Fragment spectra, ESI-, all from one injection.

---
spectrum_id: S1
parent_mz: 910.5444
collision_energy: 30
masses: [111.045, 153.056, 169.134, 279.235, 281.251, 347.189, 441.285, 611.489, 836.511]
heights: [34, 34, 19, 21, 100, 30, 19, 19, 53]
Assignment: Formula: undetermined. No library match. Eluted at 4.7 min.

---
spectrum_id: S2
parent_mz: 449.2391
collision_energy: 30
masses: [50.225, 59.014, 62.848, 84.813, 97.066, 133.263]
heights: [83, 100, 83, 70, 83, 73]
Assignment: The ion is C21H37O10-. This ion alone may not settle the call. Some main peaks are unassigned, so the spectrum may be mixed. The spectrum may be mixed. Eluted at 4.8 min.

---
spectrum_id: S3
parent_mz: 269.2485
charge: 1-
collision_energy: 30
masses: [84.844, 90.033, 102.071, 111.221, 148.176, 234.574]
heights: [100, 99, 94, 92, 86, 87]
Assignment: Best ion formula, uncertain: C17H33O2-. This scan alone may not settle the call. Some main peaks are unassigned, so the spectrum may be mixed. Eluted at 4.8 min.

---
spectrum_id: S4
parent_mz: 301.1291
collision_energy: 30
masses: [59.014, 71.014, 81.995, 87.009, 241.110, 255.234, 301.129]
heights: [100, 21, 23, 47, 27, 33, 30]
annotation: ["C2H3O2-", "C3H3O2-", null, "C3H3O3-", null, null, "precursor"]
Assignment: Best ion formula, uncertain: C14H21O7-. Estimated probability 0.57. The spectrum may be mixed. Eluted at 4.8 min.

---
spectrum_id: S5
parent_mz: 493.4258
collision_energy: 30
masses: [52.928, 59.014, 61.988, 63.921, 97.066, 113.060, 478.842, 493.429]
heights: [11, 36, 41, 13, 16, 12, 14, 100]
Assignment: The ion is C31H57O4-. May be an in-source fragment. The spectrum may be mixed. Eluted at 4.8 min.

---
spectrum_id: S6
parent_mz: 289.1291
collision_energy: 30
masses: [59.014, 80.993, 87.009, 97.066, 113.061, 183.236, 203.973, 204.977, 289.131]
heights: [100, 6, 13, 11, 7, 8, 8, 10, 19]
annotation: ["C2H3O2-", null, "C3H3O3-", "C6H9O-", "C6H9O2-", null, null, null, "precursor"]
Assignment: Best ion formula, uncertain: C13H21O7-. Estimated probability 0.80. Eluted at 4.9 min.

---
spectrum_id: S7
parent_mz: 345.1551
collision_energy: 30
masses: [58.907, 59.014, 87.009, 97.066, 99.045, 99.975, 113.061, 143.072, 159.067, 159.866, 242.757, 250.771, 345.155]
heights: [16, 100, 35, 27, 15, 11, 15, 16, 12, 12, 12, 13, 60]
annotation: [null, "C2H3O2-", "C3H3O3-", "C6H9O-", "C5H7O2-", null, "C6H9O2-", "C7H11O3-", "C7H11O4-", null, null, null, "precursor"]
Assignment: Best ion formula, uncertain: C16H25O8-. Estimated probability 0.79. Eluted at 4.9 min.

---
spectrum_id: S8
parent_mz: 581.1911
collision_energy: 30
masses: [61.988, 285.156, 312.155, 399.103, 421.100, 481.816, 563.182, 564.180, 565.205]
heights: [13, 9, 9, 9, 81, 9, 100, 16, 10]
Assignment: Losses from the precursor: H2O to 563.182. Formula candidates: C25H33N4O10S- (score 0.16, explains 76%). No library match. Eluted at 4.9 min.

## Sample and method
Organism: Caenorhabditis elegans
Acquired on: Thermo Orbitrap ID-X Tribrid
Time: day 1 adult
Medium: NGM plates with OP50, 51 mM NaCl
Method: negative mode lipidomics, C18
Genotype: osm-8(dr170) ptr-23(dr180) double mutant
Material: whole worms (day 1 adults)
Sample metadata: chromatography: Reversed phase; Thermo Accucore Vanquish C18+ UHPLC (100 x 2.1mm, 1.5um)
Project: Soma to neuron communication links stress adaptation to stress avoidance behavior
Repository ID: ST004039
